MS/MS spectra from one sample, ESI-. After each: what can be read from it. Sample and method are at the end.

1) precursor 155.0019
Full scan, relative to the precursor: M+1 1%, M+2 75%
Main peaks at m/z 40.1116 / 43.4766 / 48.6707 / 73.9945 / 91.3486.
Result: Best ion formula, uncertain: C3H7O5S-. This scan alone may not settle the call. Some main peaks are unassigned, so the spectrum may be mixed. Retention time: 2.4 min. CE 77.

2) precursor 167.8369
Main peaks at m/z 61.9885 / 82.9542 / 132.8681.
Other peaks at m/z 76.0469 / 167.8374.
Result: Reads as inorganic or metal-containing ion. Estimated probability 0.80. Retention time: 2.5 min. CE 77.

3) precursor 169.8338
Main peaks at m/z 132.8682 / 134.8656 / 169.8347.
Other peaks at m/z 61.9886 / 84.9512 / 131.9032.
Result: Reads as inorganic or metal-containing ion. Estimated probability 0.80. Retention time: 2.5 min. CE 77.

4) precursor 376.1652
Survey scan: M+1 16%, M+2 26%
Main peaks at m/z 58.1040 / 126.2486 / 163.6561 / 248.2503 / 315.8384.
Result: The ion is C16H27ClN3O5-. Another ion of the same compound would help confirm this. Some main peaks are unassigned, so the spectrum may be mixed. Retention time: 2.4 min. CE 77.

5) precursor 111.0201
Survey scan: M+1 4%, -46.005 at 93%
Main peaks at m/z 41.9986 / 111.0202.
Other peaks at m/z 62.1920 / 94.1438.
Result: The ion is C4H3N2O2-. This scan alone may not settle the call. Estimated probability 0.98. Retention time: 2.4 min. CE 77.
Peaks: 41.9986 = CNO- (loss of C3H3NO); 111.0202 = precursor

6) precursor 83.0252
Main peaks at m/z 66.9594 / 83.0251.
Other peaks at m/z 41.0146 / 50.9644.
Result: The ion is C3H3N2O-. This scan alone may not settle the call. The spectrum may be mixed. Retention time: 2.5 min. CE 77.

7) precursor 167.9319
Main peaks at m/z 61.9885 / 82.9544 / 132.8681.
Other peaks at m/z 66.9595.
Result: Reads as inorganic or metal-containing ion. Estimated probability 0.80. The spectrum may be mixed. Retention time: 2.4 min. CE 77.

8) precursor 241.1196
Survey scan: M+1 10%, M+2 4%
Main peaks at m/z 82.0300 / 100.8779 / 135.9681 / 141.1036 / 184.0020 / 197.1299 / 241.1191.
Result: Ion C11H17N2O4-, likely [M-H]- of C11H18N2O4; structure open. Class: Carboxylic acids and derivatives. Estimated probability 0.87. Retention time: 2.4 min. CE 77.
Chance of each structure for C11H18N2O4 [M-H]-: Pyroglutamylleucine, CC(C)CC(NC(=O)C1CCC(=O)N1)C(=O)O: 0.13; PyroglutamylIsoleucine, CCC(C)C(NC(=O)C1CCC(=O)N1)C(=O)O: 0.10; something else: 0.77
Peaks: 82.0300 = C4H4NO-; 141.1036 = C7H13N2O-; 197.1299 = C10H17N2O2- (loss of CO2); 241.1191 = precursor

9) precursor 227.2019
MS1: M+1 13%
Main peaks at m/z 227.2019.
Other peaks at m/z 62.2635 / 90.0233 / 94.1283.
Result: The ion is C14H27O2-. This scan alone may not settle the call. Retention time: 2.4 min. CE 77.

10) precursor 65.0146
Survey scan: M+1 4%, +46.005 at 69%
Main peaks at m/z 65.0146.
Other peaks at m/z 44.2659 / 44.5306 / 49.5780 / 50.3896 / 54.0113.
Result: The ion is C3HN2-. Another ion of the same compound would help confirm this. Retention time: 2.5 min. CE 77.

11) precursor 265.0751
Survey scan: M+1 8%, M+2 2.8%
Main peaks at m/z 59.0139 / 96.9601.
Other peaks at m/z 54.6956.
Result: Best ion formula, uncertain: C10H17O6S-. This scan alone may not settle the call. Estimated probability 0.87. Retention time: 2.4 min. CE 77.
Peaks: 59.0139 = C2H3O2-; 96.9601 = HO4S-

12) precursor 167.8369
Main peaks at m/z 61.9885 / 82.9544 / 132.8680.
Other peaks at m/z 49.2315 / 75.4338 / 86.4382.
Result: Reads as inorganic or metal-containing ion. Estimated probability 0.80. The spectrum may be mixed. Retention time: 2.4 min. CE 77.

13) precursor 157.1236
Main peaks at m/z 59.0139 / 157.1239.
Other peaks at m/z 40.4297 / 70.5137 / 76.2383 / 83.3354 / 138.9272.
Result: Ion C9H17O2-, likely [M-H]- of C9H18O2; structure open. This scan alone may not settle the call. Estimated probability 0.87. The spectrum may be mixed. Retention time: 2.4 min. CE 77.
Chance of each structure for C9H18O2 [M-H]-: Heptyl acetate, CCCCCCCOC(C)=O: 0.31; something else: 0.69
Peaks: 59.0139 = C2H3O2- (loss of C7H14); 157.1239 = precursor

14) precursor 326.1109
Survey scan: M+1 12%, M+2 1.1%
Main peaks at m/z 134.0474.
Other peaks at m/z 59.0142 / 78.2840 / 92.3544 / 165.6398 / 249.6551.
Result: [M+CH3COO]- of C10H13N5O4, probably Adenosine, Nc1ncnc2c1ncn2C1OC(CO)C(O)C1O. Estimated probability 0.72. Retention time: 2.4 min. CE 77.
Chance of each structure for C10H13N5O4 [M+CH3COO]-: Adenosine, Nc1ncnc2c1ncn2C1OC(CO)C(O)C1O: 0.72; something else: 0.28
Peaks: 59.0142 = C2H3O2-; 134.0474 = C5H4N5- deprotonated adenine

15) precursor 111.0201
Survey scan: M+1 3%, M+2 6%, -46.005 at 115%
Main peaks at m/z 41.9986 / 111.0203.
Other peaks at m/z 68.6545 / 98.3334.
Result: The ion is C4H3N2O2-. This scan alone may not settle the call. Estimated probability 0.98. Retention time: 2.5 min. CE 77.
Peaks: 41.9986 = CNO- (loss of C3H3NO); 111.0203 = precursor

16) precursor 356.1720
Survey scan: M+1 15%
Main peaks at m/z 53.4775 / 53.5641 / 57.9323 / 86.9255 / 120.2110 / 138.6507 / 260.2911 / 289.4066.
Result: Best ion formula, uncertain: C17H26NO7-. This scan alone may not settle the call. Some main peaks are unassigned, so the spectrum may be mixed. Retention time: 2.4 min. CE 77.

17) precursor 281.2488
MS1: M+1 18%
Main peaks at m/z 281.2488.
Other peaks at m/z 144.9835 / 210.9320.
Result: The ion is C18H33O2-. This scan alone may not settle the call. Retention time: 2.5 min. CE 77.

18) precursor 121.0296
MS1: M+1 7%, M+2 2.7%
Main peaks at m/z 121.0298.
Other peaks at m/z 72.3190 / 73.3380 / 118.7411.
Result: The ion is C7H5O2-. This scan alone may not settle the call. Retention time: 2.4 min. CE 77.

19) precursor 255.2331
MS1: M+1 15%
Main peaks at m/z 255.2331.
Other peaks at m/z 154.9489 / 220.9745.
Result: The ion is C16H31O2-. This scan alone may not settle the call. Retention time: 2.4 min. CE 77.

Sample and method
Mass spectrometer: Thermo Orbitrap Exploris 240
Preparation in this study: Cells quenched, chloroform/methanol/water extraction with freeze-thaw, methanol precipitation, HILIC (Z-HILIC) Vanquish UHPLC on Orbitrap Exploris 240, positive and negative ESI, data-dependent MS/MS.
Run type: pooled QC
Sample: material: Bacterial cells
Title: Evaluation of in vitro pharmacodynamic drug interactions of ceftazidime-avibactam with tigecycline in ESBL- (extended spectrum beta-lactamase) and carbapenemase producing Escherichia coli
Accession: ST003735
